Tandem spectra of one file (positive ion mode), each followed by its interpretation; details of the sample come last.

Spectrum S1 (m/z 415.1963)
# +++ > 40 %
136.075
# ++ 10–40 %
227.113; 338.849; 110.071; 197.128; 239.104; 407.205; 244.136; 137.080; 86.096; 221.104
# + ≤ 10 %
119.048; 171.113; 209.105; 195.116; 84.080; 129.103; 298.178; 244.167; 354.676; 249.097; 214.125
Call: [M+Na]+ of C19H28N4O5; a weak lead is Leu-Phe-Asn, CC(C)CC(N)C(=O)NC(Cc1ccccc1)C(=O)NC(CC(N)=O)C(=O)O or something close to it. Likely class: Polypeptides. This ion alone may not settle the call. Retention 2.0 min.
Peak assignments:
- 129.103 C6H13N2O+
- 110.071 C5H8N3+
- 86.096 C5H12N+
- 84.080 C5H10N+

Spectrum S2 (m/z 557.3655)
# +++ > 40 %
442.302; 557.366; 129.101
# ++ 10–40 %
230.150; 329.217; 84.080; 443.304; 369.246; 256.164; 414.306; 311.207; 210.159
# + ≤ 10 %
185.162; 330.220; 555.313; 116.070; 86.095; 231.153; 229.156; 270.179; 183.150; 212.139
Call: [M+H]+ of C26H48N6O7; a weak lead is CCC(C)C(NC(=O)C(NC(=O)C(CCCCN)NC(=O)C(N)C(C)O)C(C)C)C(=O)N1CCCC1C(=O)O or something close to it. Retention 2.0 min.
Candidates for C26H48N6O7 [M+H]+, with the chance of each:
- CCC(C)C(NC(=O)C(NC(=O)C(CCCCN)NC(=O)C(N)C(C)O)C(C)C)C(=O)N1CCCC1C(=O)O: 16%
- none of these: 84%
Peak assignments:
- 557.366 precursor
- 442.302 C21H40N5O5+
- 414.306 C20H40N5O4+
- 256.164 C12H22N3O3+
- 230.150 C10H20N3O3+
- 229.156 C11H21N2O3+
- 212.139 C10H18N3O2+
- 210.159 C11H20N3O+
- 183.150 C10H19N2O+
- 129.101 C6H13N2O+
- 116.070 C5H10NO2+
- 84.080 C5H10N+

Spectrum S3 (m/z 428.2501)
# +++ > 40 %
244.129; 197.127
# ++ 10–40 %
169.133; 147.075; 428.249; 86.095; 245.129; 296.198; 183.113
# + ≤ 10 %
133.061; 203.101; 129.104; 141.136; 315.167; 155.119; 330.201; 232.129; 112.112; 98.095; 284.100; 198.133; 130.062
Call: C19H34N5O6+; most likely C19H33N5O6 as [M+H]+. No structure assigned. Retention 2.0 min.
Peak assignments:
- 428.249 precursor
- 330.201 C15H28N3O5+ (C4H6N2O lost)
- 296.198 C15H26N3O3+
- 284.100 C10H14N5O5+
- 244.129 C10H18N3O4+
- 232.129 C9H18N3O4+
- 183.113 C9H15N2O2+
- 169.133 C9H17N2O+
- 155.119 C8H15N2O+
- 147.075 C5H11N2O3+
- 133.061 C4H9N2O3+
- 130.062 C4H8N3O2+
- 129.104 C6H13N2O+
- 112.112 C7H14N+
- 98.095 C6H12N+
- 86.095 C5H12N+

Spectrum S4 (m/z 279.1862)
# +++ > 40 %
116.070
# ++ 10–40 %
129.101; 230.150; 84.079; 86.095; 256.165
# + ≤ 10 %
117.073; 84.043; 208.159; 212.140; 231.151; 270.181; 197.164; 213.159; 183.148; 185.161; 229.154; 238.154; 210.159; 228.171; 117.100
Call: Fragments with one fitting formula: 116.070 C5H10NO2+, 86.095 C5H12N+, 84.079 C5H10N+. Retention 2.0 min.

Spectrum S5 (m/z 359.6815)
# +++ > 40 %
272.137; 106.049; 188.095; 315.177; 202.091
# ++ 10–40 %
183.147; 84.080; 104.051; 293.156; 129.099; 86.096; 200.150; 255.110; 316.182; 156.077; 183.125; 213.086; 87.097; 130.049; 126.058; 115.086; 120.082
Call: Fragments with one fitting formula: 115.086 C5H11N2O+, 106.049 C3H8NO3+, 86.096 C5H12N+, 84.080 C5H10N+. Retention 2.0 min.

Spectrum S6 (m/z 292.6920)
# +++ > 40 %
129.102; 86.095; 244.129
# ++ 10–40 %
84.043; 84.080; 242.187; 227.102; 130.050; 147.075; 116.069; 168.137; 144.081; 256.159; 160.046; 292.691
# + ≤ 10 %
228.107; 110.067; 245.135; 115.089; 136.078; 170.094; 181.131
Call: Fragments with one fitting formula: 86.095 C5H12N+, 84.080 C5H10N+. Retention 2.0 min.

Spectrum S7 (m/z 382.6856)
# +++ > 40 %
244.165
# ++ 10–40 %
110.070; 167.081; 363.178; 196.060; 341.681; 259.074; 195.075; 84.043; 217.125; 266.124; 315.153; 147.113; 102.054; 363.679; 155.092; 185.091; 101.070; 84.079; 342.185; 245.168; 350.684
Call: Fragments with one fitting formula: 102.054 C4H8NO2+, 101.070 C4H9N2O+, 84.079 C5H10N+. Retention 2.0 min.

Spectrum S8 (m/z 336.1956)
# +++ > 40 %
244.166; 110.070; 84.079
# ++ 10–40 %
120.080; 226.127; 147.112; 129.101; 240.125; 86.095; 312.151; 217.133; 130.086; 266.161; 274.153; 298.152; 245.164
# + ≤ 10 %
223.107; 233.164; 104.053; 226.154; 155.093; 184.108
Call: C17H26N3O4+; most likely C17H25N3O4 as [M+H]+. No structure assigned. A better scan would help confirm this. Retention 1.9 min.
Candidates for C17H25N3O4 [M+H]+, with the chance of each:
- Leu-Phe-Gly, CC(C)CC(N)C(=O)NC(Cc1ccccc1)C(=O)NCC(=O)O: 27%
- Ile-Phe-Gly, CCC(C)C(N)C(=O)NC(Cc1ccccc1)C(=O)NCC(=O)O: 5%
- none of these: 68%
Peak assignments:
- 274.153 C15H20N3O2+ (C2H6O2 lost)
- 245.164 C15H21N2O+ (C2H5NO3 lost)
- 244.166 C11H22N3O3+ (C6H4O lost)
- 233.164 C14H21N2O+
- 226.154 C11H20N3O2+
- 223.107 C11H15N2O3+
- 217.133 C13H17N2O+
- 184.108 C8H14N3O2+
- 147.112 C6H15N2O2+
- 130.086 C6H12NO2+
- 129.101 C6H13N2O+
- 120.080 C8H10N+
- 110.070 C5H8N3+
- 86.095 C5H12N+
- 84.079 C5H10N+

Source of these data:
Source: Escherichia coli
Mass spectrometer: maXis 4G
Preparation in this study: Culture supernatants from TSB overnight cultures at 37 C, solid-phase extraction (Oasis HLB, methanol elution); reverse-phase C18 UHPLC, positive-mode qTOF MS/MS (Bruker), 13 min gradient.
Medium: tryptic soy broth
Extract: solid-phase extraction, methanol eluate
Material: culture supernatant
Title: AMG Bloom Attack
Tags: bacteria, cultures, bloom
Accession: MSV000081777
